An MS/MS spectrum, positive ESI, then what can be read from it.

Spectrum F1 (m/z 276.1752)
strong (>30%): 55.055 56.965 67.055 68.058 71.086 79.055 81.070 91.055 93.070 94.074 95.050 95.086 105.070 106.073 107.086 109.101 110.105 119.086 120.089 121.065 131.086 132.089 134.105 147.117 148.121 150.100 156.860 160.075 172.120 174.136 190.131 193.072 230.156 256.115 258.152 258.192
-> Tentative composition C20H22N+. A better scan would help confirm this. Retention time: 306 s.

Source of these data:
Source given for the study: chemicals
Acquired on: Q Exactive Plus
Study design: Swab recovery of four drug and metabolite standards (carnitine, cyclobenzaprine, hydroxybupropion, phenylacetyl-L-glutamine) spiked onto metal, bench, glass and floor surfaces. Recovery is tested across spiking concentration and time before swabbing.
Sample: material: phenylacetyl L-glutamine; dose: 50 uM; time: 10080 min; setting: Glass surface
Data set: Swabbing Project Massive Documents data
Accession: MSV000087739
